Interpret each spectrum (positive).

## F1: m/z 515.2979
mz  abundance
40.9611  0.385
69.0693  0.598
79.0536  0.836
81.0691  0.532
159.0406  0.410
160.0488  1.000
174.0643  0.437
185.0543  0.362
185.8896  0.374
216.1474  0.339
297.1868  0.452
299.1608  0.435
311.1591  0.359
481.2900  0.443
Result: Fragments with one fitting formula: 81.0691 C6H9+, 79.0536 C6H7+, 69.0693 C5H9+. Formula: undetermined. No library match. RT 745 s.

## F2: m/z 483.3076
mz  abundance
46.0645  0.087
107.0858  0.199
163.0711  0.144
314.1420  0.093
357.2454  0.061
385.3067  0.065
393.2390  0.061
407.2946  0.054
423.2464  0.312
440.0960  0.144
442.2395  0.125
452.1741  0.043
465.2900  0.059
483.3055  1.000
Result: Fragments with one fitting formula: 107.0858 C8H11+, 46.0645 C2H8N+. Formula: undetermined. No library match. RT 745 s.

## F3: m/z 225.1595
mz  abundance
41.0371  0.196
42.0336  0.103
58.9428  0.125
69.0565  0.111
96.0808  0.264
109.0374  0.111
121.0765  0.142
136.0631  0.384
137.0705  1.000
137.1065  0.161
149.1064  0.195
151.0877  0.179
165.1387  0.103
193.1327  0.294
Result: Tentative composition C12H21N2O2+. (p = 0.80). RT 745 s.
Fragment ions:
  193.1327 C11H17N2O+ (loss of CH4O)
  165.1387 C10H17N2+ (loss of C2H4O2)
  149.1064 C9H13N2+ (loss of C3H8O2)
  137.1065 C8H13N2+ (loss of C4H8O2)
  137.0705 C7H9N2O+ (loss of C5H12O)
  136.0631 C7H8N2O+•
  121.0765 C7H9N2+
  96.0808 C6H10N+
  42.0336 C2H4N+

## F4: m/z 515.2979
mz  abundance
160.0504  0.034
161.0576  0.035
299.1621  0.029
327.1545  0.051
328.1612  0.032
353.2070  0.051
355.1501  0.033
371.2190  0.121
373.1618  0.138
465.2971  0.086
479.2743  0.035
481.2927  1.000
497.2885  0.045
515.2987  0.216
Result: Formula: undetermined. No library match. RT 745 s.

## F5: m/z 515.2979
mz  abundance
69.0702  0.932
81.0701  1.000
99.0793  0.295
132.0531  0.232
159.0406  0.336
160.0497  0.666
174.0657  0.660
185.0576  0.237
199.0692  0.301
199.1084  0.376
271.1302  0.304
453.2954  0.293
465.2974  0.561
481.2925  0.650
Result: Fragments with one fitting formula: 81.0701 C6H9+, 69.0702 C5H9+. Formula: undetermined. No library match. RT 746 s.

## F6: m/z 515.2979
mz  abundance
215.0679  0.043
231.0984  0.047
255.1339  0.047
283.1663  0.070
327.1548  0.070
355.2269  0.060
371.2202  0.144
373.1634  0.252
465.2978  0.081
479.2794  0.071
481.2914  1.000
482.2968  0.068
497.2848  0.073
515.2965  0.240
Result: Tentative formulas, best first: C29H40N4NaO3+ (score 0.09, explains 91%). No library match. RT 747 s.

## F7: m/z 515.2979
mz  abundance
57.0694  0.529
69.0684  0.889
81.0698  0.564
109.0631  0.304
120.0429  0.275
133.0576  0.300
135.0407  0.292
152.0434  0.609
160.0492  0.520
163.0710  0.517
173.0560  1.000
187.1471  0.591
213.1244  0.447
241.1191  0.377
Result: Fragments with one fitting formula: 81.0698 C6H9+, 57.0694 C4H9+. Formula: undetermined. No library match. RT 747 s.

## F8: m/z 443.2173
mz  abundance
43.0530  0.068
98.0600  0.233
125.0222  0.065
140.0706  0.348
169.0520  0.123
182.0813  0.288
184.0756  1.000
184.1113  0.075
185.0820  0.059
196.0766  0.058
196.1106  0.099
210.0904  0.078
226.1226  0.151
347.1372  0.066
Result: Fragments with one fitting formula: 140.0706 C7H10NO2+, 98.0600 C5H8NO+. Formula: undetermined. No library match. RT 747 s.

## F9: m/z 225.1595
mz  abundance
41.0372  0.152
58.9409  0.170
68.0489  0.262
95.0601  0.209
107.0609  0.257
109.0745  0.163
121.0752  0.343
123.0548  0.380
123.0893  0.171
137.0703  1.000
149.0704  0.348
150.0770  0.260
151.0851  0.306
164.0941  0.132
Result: C12H21N2O2+; most likely C12H20N2O2 as [M+H]+. No structure assigned. (p = 0.80). RT 749 s.
Ranked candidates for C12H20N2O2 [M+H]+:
  Aspergillic acid, CCC(C)c1cnc(CC(C)C)c(=O)n1O (0.50)
  3,6-di(butan-2-yl)-1-hydroxypyrazin-2-one, CCC(C)c1ncc(C(C)CC)n(O)c1=O (0.09)
  none of these (0.41)
Fragment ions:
  164.0941 C9H12N2O+•
  137.0703 C7H9N2O+ (loss of C5H12O)
  123.0548 C6H7N2O+
  121.0752 C7H9N2+
  107.0609 C6H7N2+
  95.0601 C5H7N2+
  68.0489 C4H6N+

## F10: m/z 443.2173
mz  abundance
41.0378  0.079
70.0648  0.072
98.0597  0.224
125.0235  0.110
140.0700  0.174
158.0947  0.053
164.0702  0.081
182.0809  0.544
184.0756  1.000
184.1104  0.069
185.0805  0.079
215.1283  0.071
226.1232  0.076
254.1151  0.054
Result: Fragments with one fitting formula: 125.0235 C6H5O3+, 70.0648 C4H8N+, 41.0378 C3H5+. Formula: undetermined. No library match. RT 749 s.

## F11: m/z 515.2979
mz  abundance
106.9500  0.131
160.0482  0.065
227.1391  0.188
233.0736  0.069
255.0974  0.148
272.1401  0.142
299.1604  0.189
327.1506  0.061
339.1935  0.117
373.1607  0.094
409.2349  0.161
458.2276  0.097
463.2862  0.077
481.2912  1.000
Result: Tentative composition C30H43O7+. RT 750 s.

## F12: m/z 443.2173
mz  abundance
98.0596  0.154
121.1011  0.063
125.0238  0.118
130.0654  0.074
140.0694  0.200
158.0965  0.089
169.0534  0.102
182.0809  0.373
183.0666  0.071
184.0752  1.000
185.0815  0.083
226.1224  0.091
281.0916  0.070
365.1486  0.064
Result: Fragments with one fitting formula: 158.0965 C11H12N+, 130.0654 C9H8N+, 125.0238 C6H5O3+, 121.1011 C9H13+. Formula: undetermined. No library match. RT 750 s.

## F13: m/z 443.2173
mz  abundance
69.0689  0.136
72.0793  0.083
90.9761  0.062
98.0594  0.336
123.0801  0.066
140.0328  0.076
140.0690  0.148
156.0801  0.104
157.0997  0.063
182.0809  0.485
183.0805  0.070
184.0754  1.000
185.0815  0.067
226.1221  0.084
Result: Fragments with one fitting formula: 156.0801 C11H10N+, 69.0689 C5H9+. Formula: undetermined. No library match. RT 752 s.

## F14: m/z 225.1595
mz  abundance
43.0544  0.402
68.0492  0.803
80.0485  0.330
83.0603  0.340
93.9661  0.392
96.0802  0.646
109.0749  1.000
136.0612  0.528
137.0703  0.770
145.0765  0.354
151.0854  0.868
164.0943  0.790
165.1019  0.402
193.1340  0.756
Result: Tentative composition C12H21N2O2+. (p = 0.59). RT 753 s.
Fragment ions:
  193.1340 C11H17N2O+ (loss of CH4O)
  165.1019 C9H13N2O+ (loss of C3H8O)
  164.0943 C9H12N2O+•
  151.0854 C8H11N2O+ (loss of C4H10O)
  145.0765 C9H9N2+ (loss of C3H12O2)
  137.0703 C7H9N2O+ (loss of C5H12O)
  109.0749 C6H9N2+
  96.0802 C6H10N+
  83.0603 C4H7N2+
  80.0485 C5H6N+
  68.0492 C4H6N+
  43.0544 C3H7+

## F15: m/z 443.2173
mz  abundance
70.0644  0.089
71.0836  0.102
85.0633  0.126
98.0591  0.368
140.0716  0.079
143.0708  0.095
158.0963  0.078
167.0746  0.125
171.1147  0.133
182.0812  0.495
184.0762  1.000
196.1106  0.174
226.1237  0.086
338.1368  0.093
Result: Fragments with one fitting formula: 158.0963 C11H12N+, 143.0708 C7H11O3+, 70.0644 C4H8N+. Formula: undetermined. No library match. RT 756 s.

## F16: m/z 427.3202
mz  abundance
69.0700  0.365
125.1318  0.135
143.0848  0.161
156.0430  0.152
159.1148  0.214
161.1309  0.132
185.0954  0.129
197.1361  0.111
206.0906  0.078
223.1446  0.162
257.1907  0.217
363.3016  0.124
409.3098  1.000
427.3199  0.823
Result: Tentative composition C28H43O3+. (p = 0.83). RT 756 s.
Fragment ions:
  427.3199 precursor
  409.3098 C28H41O2+ (loss of H2O)
  257.1907 C18H25O+
  185.0954 C13H13O+
  143.0848 C11H11+
  125.1318 C9H17+
  69.0700 C5H9+

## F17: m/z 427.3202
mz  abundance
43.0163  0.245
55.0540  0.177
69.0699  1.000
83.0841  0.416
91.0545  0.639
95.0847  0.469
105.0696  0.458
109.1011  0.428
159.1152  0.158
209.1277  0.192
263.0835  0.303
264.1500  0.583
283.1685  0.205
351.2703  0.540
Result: Tentative composition C28H43O3+. (p = 0.83). RT 757 s.
Fragment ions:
  283.1685 C19H23O2+
  109.1011 C8H13+
  105.0696 C8H9+
  95.0847 C7H11+
  91.0545 C7H7+
  69.0699 C5H9+
  55.0540 C4H7+

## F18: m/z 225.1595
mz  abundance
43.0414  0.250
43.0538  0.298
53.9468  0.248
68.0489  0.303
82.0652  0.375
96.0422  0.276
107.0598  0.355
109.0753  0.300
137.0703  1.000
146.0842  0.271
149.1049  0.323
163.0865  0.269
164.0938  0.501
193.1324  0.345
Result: Tentative composition C12H21N2O2+. (p = 0.73). RT 758 s.
Ranked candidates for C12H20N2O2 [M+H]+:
  Aspergillic acid, CCC(C)c1cnc(CC(C)C)c(=O)n1O (0.47)
  none of these (0.53)
Fragment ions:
  193.1324 C11H17N2O+ (loss of CH4O)
  164.0938 C9H12N2O+•
  163.0865 C9H11N2O+ (loss of C3H10O)
  146.0842 C9H10N2+•
  137.0703 C7H9N2O+ (loss of C5H12O)
  109.0753 C6H9N2+
  107.0598 C6H7N2+
  82.0652 C5H8N+
  68.0489 C4H6N+
  43.0538 C3H7+

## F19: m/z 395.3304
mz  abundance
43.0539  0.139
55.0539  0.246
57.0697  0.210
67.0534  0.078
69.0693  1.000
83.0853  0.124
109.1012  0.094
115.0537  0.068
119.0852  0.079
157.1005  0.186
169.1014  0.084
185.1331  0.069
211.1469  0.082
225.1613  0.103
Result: C28H43O+; most likely C28H42O as [M+H]+. No structure assigned. (p = 0.77). RT 760 s.
Ranked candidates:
  CC(C)C(C)C=CC(C)C1CC=C2C3=C(CCC21C)C1(C)CCC(O)CC1=CC3 as [M+H]+ (0.30)
  Cc1c2c(cc3c1CCC1(C)C3CCC1C(C)C=CC(C)C(C)C)CC(O)CC2 as [M+H]+ (0.08)
  Cerevisterol, CC(C)C(C)C=CC(C)C1CCC2C3=CC(O)C4(O)CC(O)CCC4(C)C3CCC21C as [M+H-2H2O]+ (0.05)
  none of these (0.57)
Fragment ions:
  211.1469 C16H19+
  185.1331 C14H17+
  169.1014 C13H13+
  157.1005 C12H13+
  119.0852 C9H11+
  115.0537 C9H7+
  109.1012 C8H13+
  83.0853 C6H11+
  69.0693 C5H9+
  67.0534 C5H7+
  57.0697 C4H9+
  55.0539 C4H7+
  43.0539 C3H7+

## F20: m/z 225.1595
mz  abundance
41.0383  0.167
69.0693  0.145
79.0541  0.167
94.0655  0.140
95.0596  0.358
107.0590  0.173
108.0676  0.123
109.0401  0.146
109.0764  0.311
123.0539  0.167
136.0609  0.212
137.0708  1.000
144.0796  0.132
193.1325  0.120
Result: Tentative composition C12H21N2O2+. (p = 0.87). RT 761 s.
Ranked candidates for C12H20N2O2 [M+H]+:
  Deoxyneo-beta-hydroxyaspergillic acid, CC(C)Cc1ncc(CC(C)(C)O)[nH]c1=O (0.17)
  none of these (0.83)
Fragment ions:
  193.1325 C11H17N2O+ (loss of CH4O)
  144.0796 C10H10N+ (loss of C2H11NO2)
  137.0708 C7H9N2O+ (loss of C5H12O)
  109.0764 C6H9N2+
  109.0401 C5H5N2O+
  108.0676 C6H8N2+•
  95.0596 C5H7N2+
  94.0655 C6H8N+
  79.0541 C6H7+
  69.0693 C5H9+
  41.0383 C3H5+

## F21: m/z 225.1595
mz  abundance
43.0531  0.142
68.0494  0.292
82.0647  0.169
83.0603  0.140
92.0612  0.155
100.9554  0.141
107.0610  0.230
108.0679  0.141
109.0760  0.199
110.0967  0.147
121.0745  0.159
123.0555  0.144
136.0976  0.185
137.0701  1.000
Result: C12H21N2O2+; most likely C12H20N2O2 as [M+H]+. No structure assigned. (p = 0.79). RT 765 s.
Ranked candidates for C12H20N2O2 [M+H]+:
  Aspergillic acid, CCC(C)c1cnc(CC(C)C)c(=O)n1O (0.50)
  3,6-di(butan-2-yl)-1-hydroxypyrazin-2-one, CCC(C)c1ncc(C(C)CC)n(O)c1=O (0.09)
  none of these (0.41)
Fragment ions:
  137.0701 C7H9N2O+ (loss of C5H12O)
  123.0555 C6H7N2O+
  110.0967 C7H12N+
  109.0760 C6H9N2+
  108.0679 C6H8N2+•
  107.0610 C6H7N2+
  92.0612 C7H8+•
  83.0603 C4H7N2+
  82.0647 C5H8N+
  68.0494 C4H6N+

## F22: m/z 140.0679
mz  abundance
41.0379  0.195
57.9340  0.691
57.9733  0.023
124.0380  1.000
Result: Tentative composition C5H11NNaO2+. A better scan would help confirm this. RT 767 s.

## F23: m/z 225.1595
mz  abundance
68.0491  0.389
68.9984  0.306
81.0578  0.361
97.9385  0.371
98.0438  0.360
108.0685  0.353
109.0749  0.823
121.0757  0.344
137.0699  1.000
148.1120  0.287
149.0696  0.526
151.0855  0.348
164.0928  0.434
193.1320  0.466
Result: Tentative composition C12H21N2O2+. (p = 0.83). RT 767 s.
Ranked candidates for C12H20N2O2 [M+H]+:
  Deoxyneo-beta-hydroxyaspergillic acid, CC(C)Cc1ncc(CC(C)(C)O)[nH]c1=O (0.15)
  none of these (0.85)
Fragment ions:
  151.0855 C8H11N2O+ (loss of C4H10O)
  148.1120 C10H14N+ (loss of C2H7NO2)
  137.0699 C7H9N2O+ (loss of C5H12O)
  121.0757 C7H9N2+
  109.0749 C6H9N2+
  108.0685 C6H8N2+•
  68.0491 C4H6N+

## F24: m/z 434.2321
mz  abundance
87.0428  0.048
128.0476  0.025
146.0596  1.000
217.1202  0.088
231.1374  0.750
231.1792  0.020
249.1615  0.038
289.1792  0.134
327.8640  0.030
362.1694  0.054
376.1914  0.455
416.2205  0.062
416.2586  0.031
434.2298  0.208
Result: C27H32NO4+; most likely C27H31NO4 as [M+H]+. No structure assigned. (p = 0.82). RT 767 s.
Fragment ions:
  434.2298 precursor
  416.2205 C27H30NO3+ (loss of H2O)
  376.1914 C24H26NO3+ (loss of C3H6O)
  289.1792 C18H25O3+
  231.1374 C15H19O2+
  146.0596 C9H8NO+

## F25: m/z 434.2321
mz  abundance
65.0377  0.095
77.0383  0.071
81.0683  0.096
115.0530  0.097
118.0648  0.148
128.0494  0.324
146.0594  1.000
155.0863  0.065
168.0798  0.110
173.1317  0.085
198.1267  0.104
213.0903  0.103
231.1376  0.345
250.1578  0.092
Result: Tentative composition C27H32NO4+. (p = 0.58). RT 768 s.
Fragment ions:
  250.1578 C18H20N+
  231.1376 C15H19O2+
  213.0903 C14H13O2+
  198.1267 C14H16N+
  173.1317 C13H17+
  168.0798 C12H10N+
  146.0594 C9H8NO+
  128.0494 C9H6N+
  118.0648 C8H8N+
  115.0530 C9H7+
  77.0383 C6H5+
  65.0377 C5H5+

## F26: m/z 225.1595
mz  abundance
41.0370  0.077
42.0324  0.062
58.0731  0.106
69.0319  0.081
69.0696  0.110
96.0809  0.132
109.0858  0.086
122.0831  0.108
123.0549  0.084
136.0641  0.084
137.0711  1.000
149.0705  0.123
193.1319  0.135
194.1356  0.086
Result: C12H21N2O2+; most likely C12H20N2O2 as [M+H]+. No structure assigned. (p = 0.80). RT 771 s.
Fragment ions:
  137.0711 C7H9N2O+ (loss of C5H12O)
  123.0549 C6H7N2O+
  122.0831 C7H10N2+•
  96.0809 C6H10N+
  69.0696 C5H9+

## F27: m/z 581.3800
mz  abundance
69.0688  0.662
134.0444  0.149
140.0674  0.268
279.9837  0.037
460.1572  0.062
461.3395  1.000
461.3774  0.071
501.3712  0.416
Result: Tentative composition C34H54NaO6+. A better scan would help confirm this. (p = 0.81). RT 771 s.
Fragment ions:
  501.3712 C33H50NaO2+ (loss of CH4O4)
  461.3774 C33H49O+
  69.0688 C5H9+

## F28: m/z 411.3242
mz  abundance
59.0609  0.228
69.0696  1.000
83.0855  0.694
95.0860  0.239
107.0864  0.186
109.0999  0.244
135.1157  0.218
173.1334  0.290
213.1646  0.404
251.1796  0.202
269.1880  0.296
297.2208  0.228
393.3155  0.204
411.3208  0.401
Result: Tentative composition C28H43O2+. (p = 0.86). RT 771 s.
Fragment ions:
  411.3208 precursor
  393.3155 C28H41O+ (loss of H2O)
  297.2208 C21H29O+
  269.1880 C19H25O+
  251.1796 C19H23+
  135.1157 C10H15+
  95.0860 C7H11+
  83.0855 C6H11+
  69.0696 C5H9+

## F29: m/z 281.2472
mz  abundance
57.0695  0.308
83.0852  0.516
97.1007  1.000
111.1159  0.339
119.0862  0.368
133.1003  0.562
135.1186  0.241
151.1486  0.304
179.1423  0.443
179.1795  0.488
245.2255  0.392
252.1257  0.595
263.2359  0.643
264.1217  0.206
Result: C18H33O2+; most likely C18H32O2 as [M+H]+. No structure assigned. (p = 0.84). RT 775 s.
Fragment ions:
  263.2359 C18H31O+ (loss of H2O)
  245.2255 C18H29+ (loss of 2 H2O)
  179.1795 C13H23+
  179.1423 C12H19O+
  151.1486 C11H19+
  133.1003 C10H13+
  119.0862 C9H11+
  111.1159 C8H15+
  97.1007 C7H13+
  83.0852 C6H11+
  57.0695 C4H9+

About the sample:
Species: Aspergillus section Flavi
Instrument: Agilent Quadrupole Time-of-Flight LC/MS
Preparation in this study: Three-point inoculation on CYA, 7 days at 25 C in the dark; plugs extracted with isopropanol:ethyl acetate (1:3) with 1% formic acid, sonicated, dried, redissolved in methanol; Agilent QTOF LC-MS/MS, positive ESI.
Study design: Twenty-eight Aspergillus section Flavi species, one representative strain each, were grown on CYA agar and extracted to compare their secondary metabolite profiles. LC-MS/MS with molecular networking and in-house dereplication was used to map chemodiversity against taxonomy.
Material: agar culture plugs
Time: 7 days
Medium: Czapek yeast agar (CYA)
Extract: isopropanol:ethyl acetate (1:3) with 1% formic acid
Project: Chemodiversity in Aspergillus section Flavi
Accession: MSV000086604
